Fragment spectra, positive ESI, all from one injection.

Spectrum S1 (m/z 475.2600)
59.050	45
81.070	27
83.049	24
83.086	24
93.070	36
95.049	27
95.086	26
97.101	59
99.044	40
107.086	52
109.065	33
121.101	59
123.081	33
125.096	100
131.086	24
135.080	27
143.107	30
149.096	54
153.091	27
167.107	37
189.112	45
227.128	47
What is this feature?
By mass alone: 143.107 C8H15O2+, 131.086 C10H11+, 109.065 C7H9O+, 107.086 C8H11+, 99.044 C5H7O2+, 97.101 C7H13+, 95.086 C7H11+, 95.049 C6H7O+, 93.070 C7H9+, 83.086 C6H11+, 83.049 C5H7O+, 81.070 C6H9+, 59.050 C3H7O+. Candidate ion formulas, none certain: C29H35N2O4+ (100% of fragment height). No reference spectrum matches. Elutes at 2.7 min.

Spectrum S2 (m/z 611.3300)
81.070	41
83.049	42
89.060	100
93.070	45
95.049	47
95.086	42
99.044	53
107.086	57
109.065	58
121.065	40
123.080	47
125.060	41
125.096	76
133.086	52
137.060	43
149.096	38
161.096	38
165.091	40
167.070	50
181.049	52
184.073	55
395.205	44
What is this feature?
By mass alone: 133.086 C6H13O3+, 125.060 C7H9O2+, 121.065 C8H9O+, 109.065 C7H9O+, 107.086 C8H11+, 99.044 C5H7O2+, 95.086 C7H11+, 95.049 C6H7O+, 93.070 C7H9+, 89.060 C4H9O2+, 83.049 C5H7O+, 81.070 C6H9+. Possible markers: 133.086 (polyethylene glycol unit), 89.060 (polyethylene glycol unit). Candidate ion formulas, none certain: C32H48N2NaO8+ (100% of fragment height); C28H51O14+ (95% of fragment height). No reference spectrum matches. Elutes at 2.8 min.

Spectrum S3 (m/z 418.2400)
71.049	32	C4H7O+
81.070	10	C6H9+
83.049	12	C5H7O+
85.065	7	C5H9O+
93.070	8	C7H9+
95.049	7	C6H7O+
95.086	12	C7H11+
99.044	100	C5H7O2+
101.060	8	C5H9O2+
107.086	9	C8H11+
109.065	9	C7H9O+
109.101	7	C8H13+
111.081	7	C7H11O+
123.080	14
125.096	10
149.096	7
165.091	7	C10H13O2+
167.070	26	C9H11O3+
181.050	14
183.102	7	C10H15O3+
191.070	12	C11H11O3+
383.205	10	C24H31O2S+ (loss of H2O + NH3)
Identity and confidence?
Best ion formula, uncertain: C24H36NO3S+. Another ion of the same compound would help confirm this. Elutes at 2.8 min.

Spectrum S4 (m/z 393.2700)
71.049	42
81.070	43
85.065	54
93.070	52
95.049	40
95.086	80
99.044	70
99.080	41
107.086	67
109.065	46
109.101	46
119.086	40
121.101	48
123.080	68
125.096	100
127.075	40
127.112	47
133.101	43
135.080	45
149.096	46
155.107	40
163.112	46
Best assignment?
By mass alone: 163.112 C11H15O+, 155.107 C9H15O2+, 133.101 C10H13+, 127.112 C8H15O+, 127.075 C7H11O2+, 119.086 C9H11+, 109.101 C8H13+, 109.065 C7H9O+, 107.086 C8H11+, 99.080 C6H11O+, 99.044 C5H7O2+, 95.086 C7H11+, 95.049 C6H7O+, 93.070 C7H9+, 85.065 C5H9O+, 81.070 C6H9+, 71.049 C4H7O+. Candidate ion formulas, none certain: C17H37N4O6+ (100% of fragment height). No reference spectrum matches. Elutes at 2.9 min.

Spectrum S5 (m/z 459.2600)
59.050	49	C3H7O+
71.049	33	C4H7O+
81.070	30	C6H9+
83.049	28	C5H7O+
93.070	33	C7H9+
95.049	27	C6H7O+
95.086	33	C7H11+
97.101	47	C7H13+
99.044	51	C5H7O2+
107.086	52	C8H11+
109.065	32	C7H9O+
109.101	42	C8H13+
123.081	32
125.096	100
133.101	70	C10H13+
143.107	29	C8H15O2+
149.096	27
151.112	45	C10H15O+
153.091	29	C9H13O2+
161.096	30	C11H13O+
189.112	32	C9H17O4+
227.128	39	C12H19O4+
Which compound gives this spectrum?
Best ion formula, uncertain: C23H39O9+. This scan alone may not settle the call. Elutes at 2.9 min.

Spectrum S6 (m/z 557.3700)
59.050	54	C3H7O+
71.049	44	C4H7O+
81.070	42	C6H9+
93.070	38	C7H9+
95.049	43	C6H7O+
95.086	41	C7H11+
99.044	43	C5H7O2+
107.086	70	C8H11+
109.065	52	C7H9O+
109.101	47	C8H13+
123.081	46
125.096	100
127.075	36	C7H11O2+
127.112	62	C8H15O+
133.101	35	C10H13+
135.081	35
137.096	34	C9H13O+
143.107	86	C8H15O2+
149.096	41
153.091	44	C9H13O2+
155.107	45	C9H15O2+
163.112	38	C11H15O+
What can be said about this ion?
Best ion formula, uncertain: C30H53O9+. Elutes at 2.9 min.

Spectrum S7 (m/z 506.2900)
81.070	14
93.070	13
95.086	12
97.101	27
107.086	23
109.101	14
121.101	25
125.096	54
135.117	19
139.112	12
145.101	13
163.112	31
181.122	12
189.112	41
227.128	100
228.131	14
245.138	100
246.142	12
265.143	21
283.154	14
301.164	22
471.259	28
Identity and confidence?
By mass alone: 163.112 C11H15O+, 145.101 C11H13+, 139.112 C9H15O+, 135.117 C10H15+, 109.101 C8H13+, 107.086 C8H11+, 97.101 C7H13+, 95.086 C7H11+, 93.070 C7H9+, 81.070 C6H9+. No confident formula. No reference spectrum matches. Elutes at 3.0 min.

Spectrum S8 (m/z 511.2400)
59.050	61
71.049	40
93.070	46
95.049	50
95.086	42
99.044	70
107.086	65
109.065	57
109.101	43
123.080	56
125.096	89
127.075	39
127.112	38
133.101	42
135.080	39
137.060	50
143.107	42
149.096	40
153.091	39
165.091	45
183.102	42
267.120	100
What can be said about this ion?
By mass alone: 143.107 C8H15O2+, 133.101 C10H13+, 127.112 C8H15O+, 127.075 C7H11O2+, 109.101 C8H13+, 109.065 C7H9O+, 107.086 C8H11+, 99.044 C5H7O2+, 95.086 C7H11+, 95.049 C6H7O+, 93.070 C7H9+, 71.049 C4H7O+, 59.050 C3H7O+. No confident formula. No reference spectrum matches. Elutes at 3.0 min.

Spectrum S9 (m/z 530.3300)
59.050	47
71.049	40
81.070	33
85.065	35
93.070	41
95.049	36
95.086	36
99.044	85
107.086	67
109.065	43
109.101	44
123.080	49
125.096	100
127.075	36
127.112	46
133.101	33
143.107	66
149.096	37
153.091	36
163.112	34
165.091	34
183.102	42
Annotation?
By mass alone: 163.112 C11H15O+, 143.107 C8H15O2+, 133.101 C10H13+, 127.112 C8H15O+, 127.075 C7H11O2+, 109.101 C8H13+, 109.065 C7H9O+, 107.086 C8H11+, 99.044 C5H7O2+, 95.086 C7H11+, 95.049 C6H7O+, 93.070 C7H9+, 85.065 C5H9O+, 81.070 C6H9+, 71.049 C4H7O+, 59.050 C3H7O+. Candidate ion formulas, none certain: C31H48NO4S+ (100% of fragment height); C27H48NO9+ (100% of fragment height). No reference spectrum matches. Elutes at 3.1 min.

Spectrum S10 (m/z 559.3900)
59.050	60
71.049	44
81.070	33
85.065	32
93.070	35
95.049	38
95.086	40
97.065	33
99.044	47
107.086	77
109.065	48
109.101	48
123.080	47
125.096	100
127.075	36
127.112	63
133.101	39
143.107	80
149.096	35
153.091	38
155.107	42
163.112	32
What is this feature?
By mass alone: 163.112 C11H15O+, 155.107 C9H15O2+, 143.107 C8H15O2+, 133.101 C10H13+, 127.112 C8H15O+, 127.075 C7H11O2+, 109.101 C8H13+, 109.065 C7H9O+, 107.086 C8H11+, 99.044 C5H7O2+, 97.065 C6H9O+, 95.086 C7H11+, 95.049 C6H7O+, 93.070 C7H9+, 85.065 C5H9O+, 81.070 C6H9+, 71.049 C4H7O+, 59.050 C3H7O+. Candidate ion formulas, none certain: C36H51N2O3+ (100% of fragment height). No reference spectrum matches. Elutes at 3.1 min.

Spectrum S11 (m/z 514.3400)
59.050	39	C3H7O+
71.049	46	C4H7O+
93.070	47	C7H9+
95.049	45	C6H7O+
95.086	53	C7H11+
99.044	89	C5H7O2+
107.086	75	C8H11+
109.065	55	C7H9O+
109.101	57	C8H13+
119.086	39	C9H11+
121.101	40
123.080	59
125.096	100
127.075	44	C7H11O2+
127.112	60	C8H15O+
135.081	43
143.107	67	C8H15O2+
149.096	47
153.091	53	C9H13O2+
165.091	52	C10H13O2+
167.107	44	C10H15O2+
183.102	74	C10H15O3+
Which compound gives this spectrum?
Ion C27H48NO8+, likely [M+NH4]+ of C27H44O8; structure open. Elutes at 3.1 min.

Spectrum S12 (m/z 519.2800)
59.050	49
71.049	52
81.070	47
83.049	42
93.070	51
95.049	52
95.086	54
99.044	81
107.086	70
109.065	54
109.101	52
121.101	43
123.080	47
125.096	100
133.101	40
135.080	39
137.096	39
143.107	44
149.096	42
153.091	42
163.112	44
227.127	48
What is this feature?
Candidate ion formulas, none certain: C25H43O11+ (100% of fragment height). Under C25H43O11+: fragments: 227.127 C12H19O4+, 163.112 C11H15O+, 153.091 C9H13O2+, 143.107 C8H15O2+, 137.096 C9H13O+, 133.101 C10H13+, 109.101 C8H13+, 109.065 C7H9O+, 107.086 C8H11+, 99.044 C5H7O2+, 95.086 C7H11+, 95.049 C6H7O+, 93.070 C7H9+, 83.049 C5H7O+, 81.070 C6H9+, 71.049 C4H7O+, 59.050 C3H7O+. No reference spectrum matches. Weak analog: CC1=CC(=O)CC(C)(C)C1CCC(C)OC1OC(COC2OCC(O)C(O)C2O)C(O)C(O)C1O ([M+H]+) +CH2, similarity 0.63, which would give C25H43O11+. Elutes at 3.1 min.

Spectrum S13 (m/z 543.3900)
59.050	86	C3H7O+
71.049	62	C4H7O+
81.070	40	C6H9+
93.070	46	C7H9+
95.049	44	C6H7O+
95.086	46	C7H11+
99.044	66	C5H7O2+
107.086	87	C8H11+
109.065	51	C7H9O+
109.101	52	C8H13+
121.101	40
123.080	53
125.096	100
127.075	41	C7H11O2+
127.112	78	C8H15O+
133.101	49	C10H13+
143.107	69	C8H15O2+
149.096	49
153.091	48	C9H13O2+
155.107	57	C9H15O2+
163.112	43	C11H15O+
193.159	41	C13H21O+
Which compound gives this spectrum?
Best ion formula, uncertain: C30H55O8+. Elutes at 3.1 min.
Possible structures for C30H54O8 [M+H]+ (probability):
- CC(C)(O)C1CCC(C)(C2CCC(C)(C(O)CCC(O)C3(C)CCC(C4(C)CCC(C(C)(C)O)O4)O3)O2)O1, p=0.07
- CC(C)(O)C1CCC(C)(C(O)CCC(C)(O)C2CCC3OC(C4(C)CCC(C(C)(C)O)O4)CCC3(C)O2)O1 (in silico), p=0.07
- something else, p=0.86

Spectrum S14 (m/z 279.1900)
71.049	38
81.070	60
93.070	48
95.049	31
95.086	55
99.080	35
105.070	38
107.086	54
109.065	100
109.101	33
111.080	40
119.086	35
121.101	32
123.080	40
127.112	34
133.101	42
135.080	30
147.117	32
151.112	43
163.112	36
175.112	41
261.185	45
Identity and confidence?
By mass alone: 147.117 C11H15+, 133.101 C10H13+, 127.112 C8H15O+, 119.086 C9H11+, 109.101 C8H13+, 107.086 C8H11+, 105.070 C8H9+, 99.080 C6H11O+, 95.086 C7H11+, 93.070 C7H9+, 81.070 C6H9+, 71.049 C4H7O+. No confident formula. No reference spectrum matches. Elutes at 3.1 min.

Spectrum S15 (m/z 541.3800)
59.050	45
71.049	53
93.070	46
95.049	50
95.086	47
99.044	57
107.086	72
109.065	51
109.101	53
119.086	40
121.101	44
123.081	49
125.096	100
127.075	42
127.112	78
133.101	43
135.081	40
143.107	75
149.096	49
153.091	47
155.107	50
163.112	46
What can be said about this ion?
By mass alone: 163.112 C11H15O+, 155.107 C9H15O2+, 143.107 C8H15O2+, 133.101 C10H13+, 127.112 C8H15O+, 127.075 C7H11O2+, 119.086 C9H11+, 109.101 C8H13+, 109.065 C7H9O+, 107.086 C8H11+, 99.044 C5H7O2+, 95.086 C7H11+, 95.049 C6H7O+, 93.070 C7H9+, 71.049 C4H7O+, 59.050 C3H7O+. Candidate ion formulas, none certain: C34H54O3P+ (100% of fragment height). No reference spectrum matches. Elutes at 3.1 min.

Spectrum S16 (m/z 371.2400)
55.055	37	C4H7+
59.050	42	C3H7O+
67.055	65	C5H7+
71.049	38	C4H7O+
81.070	69	C6H9+
93.070	50	C7H9+
95.086	70	C7H11+
97.101	44	C7H13+
99.044	57	C5H7O2+
99.081	44	C6H11O+
107.086	63	C8H11+
109.065	44	C7H9O+
109.101	100	C8H13+
111.080	37	C7H11O+
121.101	41
123.080	49
125.096	97
127.112	49	C8H15O+
155.107	50	C9H15O2+
165.127	40	C11H17O+
167.107	76	C10H15O2+
183.102	64	C10H15O3+ (loss of C8H21NaO3)
What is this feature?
Best ion formula, uncertain: C18H36NaO6+. Another ion of the same compound would help confirm this. Elutes at 3.1 min.

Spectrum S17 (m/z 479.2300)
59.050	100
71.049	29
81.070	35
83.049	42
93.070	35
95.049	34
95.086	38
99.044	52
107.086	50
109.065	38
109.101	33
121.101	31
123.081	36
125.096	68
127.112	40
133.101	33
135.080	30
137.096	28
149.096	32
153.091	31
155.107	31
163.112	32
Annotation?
By mass alone: 163.112 C11H15O+, 155.107 C9H15O2+, 137.096 C9H13O+, 133.101 C10H13+, 127.112 C8H15O+, 109.101 C8H13+, 109.065 C7H9O+, 107.086 C8H11+, 99.044 C5H7O2+, 95.086 C7H11+, 95.049 C6H7O+, 93.070 C7H9+, 83.049 C5H7O+, 81.070 C6H9+, 71.049 C4H7O+, 59.050 C3H7O+. No confident formula. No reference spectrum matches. Elutes at 3.2 min.

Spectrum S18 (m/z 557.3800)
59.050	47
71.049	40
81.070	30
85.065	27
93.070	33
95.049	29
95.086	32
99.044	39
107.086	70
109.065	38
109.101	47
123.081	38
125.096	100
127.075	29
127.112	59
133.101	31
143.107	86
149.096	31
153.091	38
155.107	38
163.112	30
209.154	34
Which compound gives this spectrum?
By mass alone: 163.112 C11H15O+, 155.107 C9H15O2+, 143.107 C8H15O2+, 133.101 C10H13+, 127.112 C8H15O+, 127.075 C7H11O2+, 109.101 C8H13+, 109.065 C7H9O+, 107.086 C8H11+, 99.044 C5H7O2+, 95.086 C7H11+, 95.049 C6H7O+, 93.070 C7H9+, 85.065 C5H9O+, 81.070 C6H9+, 71.049 C4H7O+, 59.050 C3H7O+. No confident formula. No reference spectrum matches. Elutes at 3.2 min.

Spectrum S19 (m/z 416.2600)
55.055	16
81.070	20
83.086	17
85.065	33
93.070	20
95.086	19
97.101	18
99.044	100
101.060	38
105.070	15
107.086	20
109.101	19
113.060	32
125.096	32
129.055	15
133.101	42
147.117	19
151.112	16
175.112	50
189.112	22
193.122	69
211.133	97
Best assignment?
By mass alone: 151.112 C10H15O+, 147.117 C11H15+, 133.101 C10H13+, 129.055 C6H9O3+, 113.060 C6H9O2+, 109.101 C8H13+, 107.086 C8H11+, 105.070 C8H9+, 101.060 C5H9O2+, 99.044 C5H7O2+, 97.101 C7H13+, 95.086 C7H11+, 93.070 C7H9+, 85.065 C5H9O+, 83.086 C6H11+, 81.070 C6H9+, 55.055 C4H7+. No confident formula. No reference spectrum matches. Elutes at 3.2 min.

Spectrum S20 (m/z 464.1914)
71.049	3
81.070	3
89.060	20	C4H9O2+
93.070	4	C7H9+
95.086	4
99.044	5	C5H7O2+
105.034	13	C7H5O+
107.086	5	C8H11+
109.065	4
109.101	3
121.101	3
123.080	3
125.096	6
133.102	3
135.081	3
149.024	48	C8H5O3+
149.060	100	C9H9O2+
150.027	4
150.063	9
155.107	3
193.086	21	C11H13O3+
194.089	3
Which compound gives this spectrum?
Ion C23H30NO9+, likely [M+NH4]+ of C23H26O9; structure open. Elutes at 3.2 min.

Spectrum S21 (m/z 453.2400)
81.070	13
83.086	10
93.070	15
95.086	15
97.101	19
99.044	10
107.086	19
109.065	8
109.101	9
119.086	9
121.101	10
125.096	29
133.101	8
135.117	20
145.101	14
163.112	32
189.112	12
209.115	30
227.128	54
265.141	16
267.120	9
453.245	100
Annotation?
By mass alone: 163.112 C11H15O+, 145.101 C11H13+, 135.117 C10H15+, 133.101 C10H13+, 119.086 C9H11+, 109.101 C8H13+, 109.065 C7H9O+, 107.086 C8H11+, 99.044 C5H7O2+, 97.101 C7H13+, 95.086 C7H11+, 93.070 C7H9+, 83.086 C6H11+, 81.070 C6H9+. No confident formula. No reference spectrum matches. Elutes at 3.3 min.

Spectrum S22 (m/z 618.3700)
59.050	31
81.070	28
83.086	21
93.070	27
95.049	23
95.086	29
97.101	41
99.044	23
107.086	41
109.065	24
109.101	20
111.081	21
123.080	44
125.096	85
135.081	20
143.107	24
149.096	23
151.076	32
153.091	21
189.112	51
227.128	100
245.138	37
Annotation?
Candidate ion formulas, none certain: C27H56NO14+ (100% of fragment height). If right, neutral C27H52O14, [M+NH4]+. Under C27H56NO14+: fragments: 245.138 C12H21O5+, 227.128 C12H19O4+, 189.112 C9H17O4+, 153.091 C9H13O2+, 151.076 C9H11O2+, 143.107 C8H15O2+, 111.081 C7H11O+, 109.101 C8H13+, 109.065 C7H9O+, 107.086 C8H11+, 99.044 C5H7O2+, 97.101 C7H13+, 95.086 C7H11+, 95.049 C6H7O+, 93.070 C7H9+, 83.086 C6H11+, 81.070 C6H9+, 59.050 C3H7O+. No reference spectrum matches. Elutes at 3.3 min.

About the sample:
Sample origin: Homo sapiens
Instrument: Q Exactive
Sample metadata: material: oral cavity swab; extract: ethanol-water (9:1); time: day 3; method: C18 reverse phase, positive ESI, Q Exactive
Repository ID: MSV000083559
